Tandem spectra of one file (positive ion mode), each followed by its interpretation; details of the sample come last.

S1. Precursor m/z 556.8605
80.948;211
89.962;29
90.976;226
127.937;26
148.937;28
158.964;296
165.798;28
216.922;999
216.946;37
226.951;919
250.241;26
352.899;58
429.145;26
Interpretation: Likely inorganic or metal-containing ion. Estimated probability 0.80. tR 6.1 min.

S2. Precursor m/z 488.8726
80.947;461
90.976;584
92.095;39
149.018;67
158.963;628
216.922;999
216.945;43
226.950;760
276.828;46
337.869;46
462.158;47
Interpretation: Likely inorganic or metal-containing ion. Estimated probability 0.80. tR 6.0 min.

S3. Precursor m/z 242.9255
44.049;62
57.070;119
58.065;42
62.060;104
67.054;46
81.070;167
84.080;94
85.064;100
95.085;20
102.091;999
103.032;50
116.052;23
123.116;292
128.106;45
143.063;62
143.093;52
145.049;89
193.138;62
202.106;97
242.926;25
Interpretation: Formula: undetermined. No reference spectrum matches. tR 6.0 min.

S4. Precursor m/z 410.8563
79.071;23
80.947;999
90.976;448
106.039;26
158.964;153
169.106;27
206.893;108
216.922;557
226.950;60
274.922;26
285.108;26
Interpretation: Likely inorganic or metal-containing ion. Estimated probability 0.80. tR 6.2 min.

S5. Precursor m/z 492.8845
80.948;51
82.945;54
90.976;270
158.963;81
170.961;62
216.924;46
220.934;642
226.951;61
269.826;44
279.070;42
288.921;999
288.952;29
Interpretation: Likely inorganic or metal-containing ion. Estimated probability 0.80. tR 6.0 min.

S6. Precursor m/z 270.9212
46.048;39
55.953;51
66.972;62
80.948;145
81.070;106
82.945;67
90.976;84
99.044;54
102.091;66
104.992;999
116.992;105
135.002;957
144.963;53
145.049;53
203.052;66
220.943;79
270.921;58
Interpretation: Formula: undetermined. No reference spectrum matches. tR 6.0 min.

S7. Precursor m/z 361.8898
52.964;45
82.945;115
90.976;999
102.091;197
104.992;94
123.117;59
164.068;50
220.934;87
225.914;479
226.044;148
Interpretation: Likely inorganic or metal-containing ion. Estimated probability 0.80. tR 6.1 min.

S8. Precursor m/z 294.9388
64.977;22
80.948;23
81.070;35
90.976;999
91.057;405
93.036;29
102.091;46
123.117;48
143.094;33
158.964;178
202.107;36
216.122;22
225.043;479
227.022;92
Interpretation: Likely salt cluster ion: C4O4F6Na3+. Estimated probability 0.88. tR 6.1 min.

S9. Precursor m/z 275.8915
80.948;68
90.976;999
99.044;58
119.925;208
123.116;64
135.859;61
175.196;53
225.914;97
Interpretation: Likely inorganic or metal-containing ion. Estimated probability 0.80. tR 6.1 min.

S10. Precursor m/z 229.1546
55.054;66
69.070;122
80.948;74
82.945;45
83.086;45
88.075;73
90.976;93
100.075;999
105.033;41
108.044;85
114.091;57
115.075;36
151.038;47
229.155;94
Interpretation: Tentative composition C11H21N2O3+. Estimated probability 0.81. tR 6.1 min.
Annotated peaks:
55.054 C4H7+
69.070 C5H9+
83.086 C6H11+
88.075 C4H10NO+
100.075 C5H10NO+
105.033 C7H5O+
108.044 C6H6NO+
114.091 C6H12NO+
229.155 C11H21N2O3+ (precursor)

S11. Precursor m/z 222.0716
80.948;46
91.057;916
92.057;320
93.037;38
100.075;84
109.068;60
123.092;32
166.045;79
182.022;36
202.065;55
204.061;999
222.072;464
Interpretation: Mass differences fit H2O to 204.061. Low-mass fragments fit 100.075 C5H10NO+. Formula: undetermined. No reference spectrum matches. tR 6.2 min.

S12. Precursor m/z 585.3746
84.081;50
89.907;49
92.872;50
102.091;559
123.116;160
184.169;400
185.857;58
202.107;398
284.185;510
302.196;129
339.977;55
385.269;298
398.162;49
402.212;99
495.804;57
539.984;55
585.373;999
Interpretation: Tentative composition C30H53N2O9+. Estimated probability 0.74. tR 6.0 min.
Annotated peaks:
84.081 C5H10N+
102.091 C5H12NO+
123.116 C9H15+
184.169 C11H22NO+
202.107 C9H16NO4+
284.185 C15H26NO4+
302.196 C15H28NO5+
385.269 C20H37N2O5+
402.212 C19H32NO8+
585.373 C30H53N2O9+ (precursor)

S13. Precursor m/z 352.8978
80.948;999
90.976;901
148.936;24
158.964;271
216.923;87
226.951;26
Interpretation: Likely inorganic or metal-containing ion. Estimated probability 0.80. tR 6.2 min.

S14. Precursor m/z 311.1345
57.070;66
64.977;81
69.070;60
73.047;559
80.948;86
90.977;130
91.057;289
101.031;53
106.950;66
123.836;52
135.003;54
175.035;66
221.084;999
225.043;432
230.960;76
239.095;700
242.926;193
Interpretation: Likely siloxane background ion. Estimated probability 0.95. tR 6.2 min.

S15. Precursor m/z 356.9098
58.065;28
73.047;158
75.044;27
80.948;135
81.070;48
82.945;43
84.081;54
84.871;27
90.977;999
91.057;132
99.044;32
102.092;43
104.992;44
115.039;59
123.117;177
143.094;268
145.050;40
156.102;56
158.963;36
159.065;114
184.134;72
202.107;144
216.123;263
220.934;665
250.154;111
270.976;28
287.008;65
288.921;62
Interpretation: Low-mass fragments fit 156.102 C8H14NO2+, 123.117 C9H15+, 115.039 C5H7O3+, 84.081 C5H10N+. Formula: undetermined. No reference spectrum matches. tR 6.0 min.

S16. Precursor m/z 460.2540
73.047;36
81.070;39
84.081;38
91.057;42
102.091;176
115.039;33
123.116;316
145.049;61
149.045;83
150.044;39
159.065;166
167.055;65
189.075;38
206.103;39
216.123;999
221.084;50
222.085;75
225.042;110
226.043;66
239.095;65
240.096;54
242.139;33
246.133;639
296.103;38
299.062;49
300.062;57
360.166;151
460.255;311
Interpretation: Low-mass fragments fit 159.065 C7H11O4+, 123.116 C9H15+, 102.091 C5H12NO+. Formula: undetermined. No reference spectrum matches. tR 6.1 min.

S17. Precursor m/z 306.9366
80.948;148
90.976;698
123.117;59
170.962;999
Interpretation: Likely inorganic or metal-containing ion. Estimated probability 0.80. tR 6.2 min.

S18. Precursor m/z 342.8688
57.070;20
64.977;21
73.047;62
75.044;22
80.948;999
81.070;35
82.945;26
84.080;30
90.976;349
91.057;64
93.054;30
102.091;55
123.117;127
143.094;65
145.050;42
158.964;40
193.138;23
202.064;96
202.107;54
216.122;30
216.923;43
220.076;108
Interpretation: Likely salt cluster ion: C3H3O6Cl2Na6+. Estimated probability 0.94. tR 6.2 min.

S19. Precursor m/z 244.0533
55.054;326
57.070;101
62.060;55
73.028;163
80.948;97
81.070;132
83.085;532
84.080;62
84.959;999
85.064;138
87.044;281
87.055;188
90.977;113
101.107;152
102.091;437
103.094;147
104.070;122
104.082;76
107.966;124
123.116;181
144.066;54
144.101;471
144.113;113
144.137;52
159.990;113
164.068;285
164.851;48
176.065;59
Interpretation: Low-mass fragments fit 104.082 C3H10N3O+, 87.055 C3H7N2O+, 62.060 C2H8NO+. Formula: undetermined. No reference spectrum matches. tR 6.2 min.

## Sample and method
Source: Homo sapiens
Instrument: Orbitrap Eclipse
Material: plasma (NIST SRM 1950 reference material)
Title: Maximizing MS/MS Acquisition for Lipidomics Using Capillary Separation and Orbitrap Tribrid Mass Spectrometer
Keywords: lipidomics, nanoLC, tribrid instrument
